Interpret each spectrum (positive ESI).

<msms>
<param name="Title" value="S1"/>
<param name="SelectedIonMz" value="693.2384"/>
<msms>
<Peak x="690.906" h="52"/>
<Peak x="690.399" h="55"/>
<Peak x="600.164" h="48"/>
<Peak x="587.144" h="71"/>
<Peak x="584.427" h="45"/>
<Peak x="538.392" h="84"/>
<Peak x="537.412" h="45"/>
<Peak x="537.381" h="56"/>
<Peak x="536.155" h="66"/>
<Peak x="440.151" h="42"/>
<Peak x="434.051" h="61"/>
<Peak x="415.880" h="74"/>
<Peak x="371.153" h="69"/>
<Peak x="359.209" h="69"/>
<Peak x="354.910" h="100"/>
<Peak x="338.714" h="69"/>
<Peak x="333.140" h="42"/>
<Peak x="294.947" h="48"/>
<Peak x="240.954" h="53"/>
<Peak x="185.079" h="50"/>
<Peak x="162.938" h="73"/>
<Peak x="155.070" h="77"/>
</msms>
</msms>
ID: Best ion formula, uncertain: C33H41O16+. RT 6.4 min.

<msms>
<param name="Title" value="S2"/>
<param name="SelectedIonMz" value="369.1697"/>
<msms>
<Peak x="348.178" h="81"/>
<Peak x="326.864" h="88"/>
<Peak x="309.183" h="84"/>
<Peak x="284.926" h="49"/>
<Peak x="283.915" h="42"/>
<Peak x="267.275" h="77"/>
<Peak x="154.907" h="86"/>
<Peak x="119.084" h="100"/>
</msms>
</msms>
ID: Tentatively Tofogliflozin, CCc1ccc(Cc2ccc3c(c2)C2(OC3)OC(CO)C(O)C(O)C2O)cc1 or a related isomer (C22H26O6, [M+H-H2O]+). RT 7.2 min.

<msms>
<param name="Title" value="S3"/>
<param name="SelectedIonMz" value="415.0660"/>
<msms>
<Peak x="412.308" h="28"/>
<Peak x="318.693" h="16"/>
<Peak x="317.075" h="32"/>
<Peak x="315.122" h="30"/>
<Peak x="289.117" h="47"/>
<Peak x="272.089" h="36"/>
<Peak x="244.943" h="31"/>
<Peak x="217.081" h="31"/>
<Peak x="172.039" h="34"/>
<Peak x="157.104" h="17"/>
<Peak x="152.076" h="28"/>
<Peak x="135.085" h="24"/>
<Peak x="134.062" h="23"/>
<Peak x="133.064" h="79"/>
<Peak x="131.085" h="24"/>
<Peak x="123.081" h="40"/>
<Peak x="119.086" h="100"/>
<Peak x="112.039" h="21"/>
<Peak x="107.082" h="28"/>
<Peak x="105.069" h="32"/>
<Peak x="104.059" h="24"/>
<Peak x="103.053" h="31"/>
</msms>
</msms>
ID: Best ion formula, uncertain: C23H21Cl2OS+. A better scan would help confirm this. RT 5.7 min.

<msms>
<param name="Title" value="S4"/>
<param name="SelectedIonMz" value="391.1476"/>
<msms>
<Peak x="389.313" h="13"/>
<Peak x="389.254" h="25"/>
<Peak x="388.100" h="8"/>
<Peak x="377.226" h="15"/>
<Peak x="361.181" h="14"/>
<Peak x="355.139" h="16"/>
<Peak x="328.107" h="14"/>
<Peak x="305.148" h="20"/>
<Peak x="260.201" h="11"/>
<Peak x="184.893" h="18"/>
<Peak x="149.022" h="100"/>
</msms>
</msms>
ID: Precursor loses C3H2O3 to 305.148. Ranked ion formulas (unconfirmed): C15H29NaO8P+ (score 0.28, explains 52%). RT 8.2 min.

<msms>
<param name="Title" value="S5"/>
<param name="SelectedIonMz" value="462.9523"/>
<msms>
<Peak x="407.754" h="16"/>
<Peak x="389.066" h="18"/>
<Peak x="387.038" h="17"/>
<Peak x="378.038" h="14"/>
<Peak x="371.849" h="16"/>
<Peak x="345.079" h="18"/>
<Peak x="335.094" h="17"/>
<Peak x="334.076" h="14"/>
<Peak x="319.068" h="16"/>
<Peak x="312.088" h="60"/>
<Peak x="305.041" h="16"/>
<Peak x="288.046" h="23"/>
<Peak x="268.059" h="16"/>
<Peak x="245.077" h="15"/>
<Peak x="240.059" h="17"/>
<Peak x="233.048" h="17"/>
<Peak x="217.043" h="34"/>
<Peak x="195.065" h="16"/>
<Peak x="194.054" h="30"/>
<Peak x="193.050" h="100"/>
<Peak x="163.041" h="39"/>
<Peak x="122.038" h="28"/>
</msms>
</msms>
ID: Ranked ion formulas (unconfirmed): C12H17BrKN4O4S2+ (score 0.20, explains 75%). RT 4.1 min.

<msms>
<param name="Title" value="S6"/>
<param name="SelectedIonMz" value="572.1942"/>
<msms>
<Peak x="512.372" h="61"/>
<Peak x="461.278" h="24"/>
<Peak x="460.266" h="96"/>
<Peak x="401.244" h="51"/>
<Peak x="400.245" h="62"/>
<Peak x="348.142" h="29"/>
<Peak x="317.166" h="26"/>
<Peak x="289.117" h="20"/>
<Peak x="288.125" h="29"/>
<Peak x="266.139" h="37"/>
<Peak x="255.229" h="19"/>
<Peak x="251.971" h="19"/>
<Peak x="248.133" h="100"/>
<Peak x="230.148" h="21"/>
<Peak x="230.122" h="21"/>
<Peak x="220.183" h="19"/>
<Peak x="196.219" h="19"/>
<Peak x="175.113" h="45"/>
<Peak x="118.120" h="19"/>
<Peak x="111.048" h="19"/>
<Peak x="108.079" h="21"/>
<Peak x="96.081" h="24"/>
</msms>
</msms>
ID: Best ion formula, uncertain: C25H34NO14+. A better scan would help confirm this. RT 8.2 min.

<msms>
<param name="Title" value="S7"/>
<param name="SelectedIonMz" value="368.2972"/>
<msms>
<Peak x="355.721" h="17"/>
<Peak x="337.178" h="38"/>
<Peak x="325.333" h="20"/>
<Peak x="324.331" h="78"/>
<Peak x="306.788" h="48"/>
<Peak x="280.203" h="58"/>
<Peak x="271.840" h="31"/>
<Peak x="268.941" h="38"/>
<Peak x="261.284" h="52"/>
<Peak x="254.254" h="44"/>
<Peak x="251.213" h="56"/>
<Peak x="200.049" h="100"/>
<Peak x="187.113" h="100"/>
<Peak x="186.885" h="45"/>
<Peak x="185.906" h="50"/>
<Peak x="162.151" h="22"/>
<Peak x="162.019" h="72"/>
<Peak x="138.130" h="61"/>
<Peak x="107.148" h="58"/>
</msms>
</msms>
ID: By mass alone: 162.151 C8H20NO2+, 138.130 C9H16N+. RT 8.2 min.

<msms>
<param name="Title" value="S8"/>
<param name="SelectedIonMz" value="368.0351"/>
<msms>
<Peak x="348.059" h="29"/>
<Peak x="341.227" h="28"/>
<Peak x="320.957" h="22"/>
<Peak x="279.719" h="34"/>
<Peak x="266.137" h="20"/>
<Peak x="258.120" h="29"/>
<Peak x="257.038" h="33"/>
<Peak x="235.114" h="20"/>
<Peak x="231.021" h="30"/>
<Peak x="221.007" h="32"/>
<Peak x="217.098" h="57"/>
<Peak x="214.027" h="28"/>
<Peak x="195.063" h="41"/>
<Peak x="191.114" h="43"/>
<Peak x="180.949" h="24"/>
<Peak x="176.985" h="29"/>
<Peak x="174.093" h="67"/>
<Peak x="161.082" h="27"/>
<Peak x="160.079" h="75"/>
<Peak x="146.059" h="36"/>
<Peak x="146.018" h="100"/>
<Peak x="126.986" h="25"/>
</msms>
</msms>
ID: Ranked ion formulas (unconfirmed): C14H14N3O5S2+ (score 0.10, explains 73%). RT 4.5 min.

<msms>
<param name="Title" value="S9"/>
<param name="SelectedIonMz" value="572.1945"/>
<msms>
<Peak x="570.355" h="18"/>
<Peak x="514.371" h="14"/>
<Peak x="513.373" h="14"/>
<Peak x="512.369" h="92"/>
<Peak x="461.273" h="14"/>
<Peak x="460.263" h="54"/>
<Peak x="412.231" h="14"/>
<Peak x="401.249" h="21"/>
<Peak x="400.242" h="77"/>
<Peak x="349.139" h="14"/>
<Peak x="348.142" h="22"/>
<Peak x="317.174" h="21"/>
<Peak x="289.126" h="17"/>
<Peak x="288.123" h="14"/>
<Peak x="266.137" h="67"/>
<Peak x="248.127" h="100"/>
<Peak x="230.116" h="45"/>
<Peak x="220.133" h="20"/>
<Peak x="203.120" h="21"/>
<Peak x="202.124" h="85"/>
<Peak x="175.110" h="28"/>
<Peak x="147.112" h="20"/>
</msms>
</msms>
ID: Best ion formula, uncertain: C25H34NO14+. A better scan would help confirm this. RT 8.1 min.

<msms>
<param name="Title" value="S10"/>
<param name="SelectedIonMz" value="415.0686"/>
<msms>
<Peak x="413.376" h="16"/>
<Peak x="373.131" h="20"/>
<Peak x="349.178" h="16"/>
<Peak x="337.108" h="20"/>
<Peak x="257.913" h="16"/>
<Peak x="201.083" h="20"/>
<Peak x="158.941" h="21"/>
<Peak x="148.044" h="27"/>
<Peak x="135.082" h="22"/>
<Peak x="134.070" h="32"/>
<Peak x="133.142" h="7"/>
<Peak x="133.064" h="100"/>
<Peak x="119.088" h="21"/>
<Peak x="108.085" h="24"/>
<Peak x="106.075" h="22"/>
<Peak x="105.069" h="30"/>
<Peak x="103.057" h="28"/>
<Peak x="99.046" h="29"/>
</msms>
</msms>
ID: Best ion formula, uncertain: C23H21Cl2OS+. A better scan would help confirm this. RT 5.8 min.

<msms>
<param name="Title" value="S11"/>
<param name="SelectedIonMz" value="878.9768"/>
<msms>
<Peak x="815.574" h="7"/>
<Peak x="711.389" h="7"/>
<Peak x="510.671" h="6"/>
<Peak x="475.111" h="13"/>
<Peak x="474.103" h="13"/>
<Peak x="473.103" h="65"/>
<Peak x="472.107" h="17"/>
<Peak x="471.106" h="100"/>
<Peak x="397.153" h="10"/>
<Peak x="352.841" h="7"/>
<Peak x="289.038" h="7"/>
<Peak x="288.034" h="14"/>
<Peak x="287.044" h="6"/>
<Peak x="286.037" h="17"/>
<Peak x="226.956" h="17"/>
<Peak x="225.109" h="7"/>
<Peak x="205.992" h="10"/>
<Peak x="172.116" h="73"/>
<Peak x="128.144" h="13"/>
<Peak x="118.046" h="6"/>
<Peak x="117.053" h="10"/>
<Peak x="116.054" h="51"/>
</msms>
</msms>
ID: By mass alone: 128.144 C8H18N+, 117.053 C5H9O3+. RT 7.8 min.

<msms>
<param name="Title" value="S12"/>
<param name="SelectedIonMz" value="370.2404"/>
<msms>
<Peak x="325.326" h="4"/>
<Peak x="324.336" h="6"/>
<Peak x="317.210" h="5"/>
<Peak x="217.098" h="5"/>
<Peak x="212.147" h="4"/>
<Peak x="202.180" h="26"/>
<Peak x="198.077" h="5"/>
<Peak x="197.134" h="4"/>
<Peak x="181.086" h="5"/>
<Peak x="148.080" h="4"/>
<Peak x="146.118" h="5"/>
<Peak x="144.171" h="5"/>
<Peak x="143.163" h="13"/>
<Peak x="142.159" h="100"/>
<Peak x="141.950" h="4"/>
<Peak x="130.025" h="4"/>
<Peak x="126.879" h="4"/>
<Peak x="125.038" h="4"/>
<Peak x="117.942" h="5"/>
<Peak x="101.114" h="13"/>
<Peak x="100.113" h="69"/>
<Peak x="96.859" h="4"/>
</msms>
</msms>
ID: By mass alone: 142.159 C9H20N+, 100.113 C6H14N+. RT 6.1 min.

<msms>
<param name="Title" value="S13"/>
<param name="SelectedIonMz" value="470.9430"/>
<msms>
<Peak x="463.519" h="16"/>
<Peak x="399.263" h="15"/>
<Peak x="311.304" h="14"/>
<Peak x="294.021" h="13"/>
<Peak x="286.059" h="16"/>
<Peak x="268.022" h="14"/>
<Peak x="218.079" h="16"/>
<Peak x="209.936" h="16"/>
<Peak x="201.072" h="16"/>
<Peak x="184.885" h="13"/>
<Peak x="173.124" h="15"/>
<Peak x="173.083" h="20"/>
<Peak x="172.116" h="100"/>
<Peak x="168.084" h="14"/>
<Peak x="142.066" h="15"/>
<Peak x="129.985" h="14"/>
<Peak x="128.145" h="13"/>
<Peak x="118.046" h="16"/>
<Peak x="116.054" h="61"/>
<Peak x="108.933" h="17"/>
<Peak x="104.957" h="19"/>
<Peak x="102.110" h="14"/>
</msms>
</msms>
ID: By mass alone: 142.066 C10H8N+, 128.145 C8H18N+. RT 7.7 min.

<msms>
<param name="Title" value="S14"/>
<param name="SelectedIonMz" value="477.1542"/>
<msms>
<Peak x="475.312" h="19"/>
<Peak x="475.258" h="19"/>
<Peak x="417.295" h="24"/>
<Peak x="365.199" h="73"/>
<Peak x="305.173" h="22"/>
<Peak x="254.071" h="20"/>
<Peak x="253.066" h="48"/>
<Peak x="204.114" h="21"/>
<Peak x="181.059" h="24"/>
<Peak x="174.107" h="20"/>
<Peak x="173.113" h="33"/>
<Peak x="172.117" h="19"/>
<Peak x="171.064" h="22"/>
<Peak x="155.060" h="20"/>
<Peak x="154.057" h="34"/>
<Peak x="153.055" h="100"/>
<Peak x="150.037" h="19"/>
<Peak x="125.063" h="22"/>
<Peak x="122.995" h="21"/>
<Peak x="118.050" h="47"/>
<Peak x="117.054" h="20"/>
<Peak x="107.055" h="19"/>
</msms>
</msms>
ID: By mass alone: 118.050 C4H8NO3+, 117.054 C5H9O3+. RT 8.0 min.

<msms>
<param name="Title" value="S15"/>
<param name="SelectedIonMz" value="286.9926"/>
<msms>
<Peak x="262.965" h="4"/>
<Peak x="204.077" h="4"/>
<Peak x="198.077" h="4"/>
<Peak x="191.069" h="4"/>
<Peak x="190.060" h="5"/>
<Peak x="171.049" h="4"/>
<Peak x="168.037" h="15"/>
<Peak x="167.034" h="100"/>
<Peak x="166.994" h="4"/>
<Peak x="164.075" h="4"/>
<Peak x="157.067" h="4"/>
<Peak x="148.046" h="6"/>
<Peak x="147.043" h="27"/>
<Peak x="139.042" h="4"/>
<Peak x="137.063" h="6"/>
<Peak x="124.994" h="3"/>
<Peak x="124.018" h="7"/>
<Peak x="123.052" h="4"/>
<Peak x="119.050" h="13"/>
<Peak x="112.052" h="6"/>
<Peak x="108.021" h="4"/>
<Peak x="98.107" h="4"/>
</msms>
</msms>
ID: Ranked ion formulas (unconfirmed): C10H8FN2O3S2+ (score 0.60, explains 64%). Top candidate: [M+H]+ of C10H7FN2O3S2. Under C10H8FN2O3S2+: assigned ions: 167.034 C9H8FS+, 147.043 C9H7O2+. RT 5.0 min.

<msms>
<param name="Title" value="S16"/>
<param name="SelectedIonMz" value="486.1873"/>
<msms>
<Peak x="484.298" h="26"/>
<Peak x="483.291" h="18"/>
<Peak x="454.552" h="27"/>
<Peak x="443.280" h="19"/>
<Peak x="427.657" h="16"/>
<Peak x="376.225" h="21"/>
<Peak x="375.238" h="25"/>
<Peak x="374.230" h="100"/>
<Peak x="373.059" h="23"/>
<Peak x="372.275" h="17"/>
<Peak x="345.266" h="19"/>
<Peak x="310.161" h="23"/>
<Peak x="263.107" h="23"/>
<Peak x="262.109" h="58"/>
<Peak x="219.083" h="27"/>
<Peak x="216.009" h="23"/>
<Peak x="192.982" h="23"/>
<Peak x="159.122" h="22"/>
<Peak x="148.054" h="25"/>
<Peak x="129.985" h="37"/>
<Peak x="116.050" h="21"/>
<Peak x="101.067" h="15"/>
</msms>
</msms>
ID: Precursor loses C6H8O6 to 310.161. By mass alone: 116.050 C8H6N+. RT 8.2 min.

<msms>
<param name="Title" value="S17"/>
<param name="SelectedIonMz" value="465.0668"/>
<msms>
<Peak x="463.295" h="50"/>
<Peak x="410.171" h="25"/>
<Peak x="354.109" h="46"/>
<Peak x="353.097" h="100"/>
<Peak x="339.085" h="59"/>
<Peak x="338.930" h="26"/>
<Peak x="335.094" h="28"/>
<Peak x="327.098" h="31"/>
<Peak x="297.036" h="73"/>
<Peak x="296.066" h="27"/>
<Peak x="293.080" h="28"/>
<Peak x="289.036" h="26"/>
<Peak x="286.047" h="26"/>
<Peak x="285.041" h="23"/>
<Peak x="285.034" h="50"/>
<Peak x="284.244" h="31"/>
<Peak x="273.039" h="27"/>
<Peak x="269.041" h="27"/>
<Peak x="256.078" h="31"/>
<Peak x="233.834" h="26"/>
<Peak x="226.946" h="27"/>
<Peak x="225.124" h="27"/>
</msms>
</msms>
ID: Precursor loses C6H8O6 to 289.036. RT 7.0 min.

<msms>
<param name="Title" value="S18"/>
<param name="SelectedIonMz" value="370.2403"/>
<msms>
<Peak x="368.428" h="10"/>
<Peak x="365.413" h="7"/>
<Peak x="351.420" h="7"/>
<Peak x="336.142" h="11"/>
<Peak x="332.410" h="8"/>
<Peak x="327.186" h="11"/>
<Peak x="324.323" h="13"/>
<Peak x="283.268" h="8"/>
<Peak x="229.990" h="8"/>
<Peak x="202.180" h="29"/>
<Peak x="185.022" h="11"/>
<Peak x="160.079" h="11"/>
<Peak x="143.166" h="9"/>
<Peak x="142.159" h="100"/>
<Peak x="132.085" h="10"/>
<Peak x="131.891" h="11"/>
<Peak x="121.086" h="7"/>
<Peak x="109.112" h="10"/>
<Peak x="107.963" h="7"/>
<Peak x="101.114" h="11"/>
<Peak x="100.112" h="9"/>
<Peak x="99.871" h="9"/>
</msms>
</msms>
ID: By mass alone: 142.159 C9H20N+, 100.112 C6H14N+. Ranked ion formulas (unconfirmed): C20H36NO3S+ (score 0.26, explains 48%). RT 6.1 min.

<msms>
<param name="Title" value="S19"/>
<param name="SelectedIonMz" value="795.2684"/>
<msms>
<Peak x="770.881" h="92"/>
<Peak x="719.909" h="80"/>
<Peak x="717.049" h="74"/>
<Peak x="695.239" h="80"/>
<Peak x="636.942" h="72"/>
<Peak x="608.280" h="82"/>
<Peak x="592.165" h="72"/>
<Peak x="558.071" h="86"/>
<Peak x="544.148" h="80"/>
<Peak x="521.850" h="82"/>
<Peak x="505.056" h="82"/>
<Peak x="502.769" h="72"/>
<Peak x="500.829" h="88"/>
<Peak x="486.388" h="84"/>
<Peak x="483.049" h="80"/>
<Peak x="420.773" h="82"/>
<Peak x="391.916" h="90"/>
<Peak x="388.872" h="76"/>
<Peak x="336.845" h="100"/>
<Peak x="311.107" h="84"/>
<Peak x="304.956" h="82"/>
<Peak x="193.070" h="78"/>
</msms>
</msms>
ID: Best ion formula, uncertain: C42H44NaO14+. This ion alone may not settle the call. RT 5.7 min.

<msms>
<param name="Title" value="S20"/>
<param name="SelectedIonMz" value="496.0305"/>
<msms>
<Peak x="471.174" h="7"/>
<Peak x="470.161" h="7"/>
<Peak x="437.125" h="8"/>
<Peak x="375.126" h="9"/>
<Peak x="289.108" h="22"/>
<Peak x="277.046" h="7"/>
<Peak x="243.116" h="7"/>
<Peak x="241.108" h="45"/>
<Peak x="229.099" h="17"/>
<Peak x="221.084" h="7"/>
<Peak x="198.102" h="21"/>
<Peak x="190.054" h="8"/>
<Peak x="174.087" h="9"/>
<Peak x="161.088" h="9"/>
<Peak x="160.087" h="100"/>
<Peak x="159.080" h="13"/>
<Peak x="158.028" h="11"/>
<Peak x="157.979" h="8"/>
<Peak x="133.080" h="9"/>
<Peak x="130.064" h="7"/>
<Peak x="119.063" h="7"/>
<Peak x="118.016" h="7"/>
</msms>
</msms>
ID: Ranked ion formulas (unconfirmed): C15H18N3O12S2+ (score 0.09, explains 85%). RT 5.1 min.

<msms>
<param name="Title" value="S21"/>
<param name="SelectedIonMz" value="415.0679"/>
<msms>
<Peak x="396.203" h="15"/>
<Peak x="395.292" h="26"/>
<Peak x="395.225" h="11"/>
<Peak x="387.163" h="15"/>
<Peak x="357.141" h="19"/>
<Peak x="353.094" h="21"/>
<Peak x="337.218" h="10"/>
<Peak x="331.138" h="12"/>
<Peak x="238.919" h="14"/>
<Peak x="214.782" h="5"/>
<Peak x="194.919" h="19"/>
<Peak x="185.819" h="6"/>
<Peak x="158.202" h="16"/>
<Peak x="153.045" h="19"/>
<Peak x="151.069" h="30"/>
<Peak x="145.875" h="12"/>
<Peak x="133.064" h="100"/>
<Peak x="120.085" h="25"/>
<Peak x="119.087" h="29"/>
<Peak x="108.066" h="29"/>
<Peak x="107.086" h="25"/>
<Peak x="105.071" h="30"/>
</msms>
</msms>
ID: Best ion formula, uncertain: C23H21Cl2OS+. A better scan would help confirm this. Much of the strong signal is not assigned to this ion. RT 5.7 min.

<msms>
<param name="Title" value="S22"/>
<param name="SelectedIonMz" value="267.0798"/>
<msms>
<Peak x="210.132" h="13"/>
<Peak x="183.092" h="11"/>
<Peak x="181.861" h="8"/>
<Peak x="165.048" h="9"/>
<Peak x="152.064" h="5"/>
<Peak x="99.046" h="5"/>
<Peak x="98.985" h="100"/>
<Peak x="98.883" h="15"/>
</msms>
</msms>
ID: Ranked ion formulas (unconfirmed): C13H16O4P+ (score 0.10, explains 67%). RT 5.8 min.

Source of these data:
Mass spectrometer: maXis
Sample: method: Bruker maXis qTOF, positive ESI, C18 reversed phase LC-MS/MS; material: natural product library compound MLS001146603; run type: standard
Study: NIH Natural Products Library
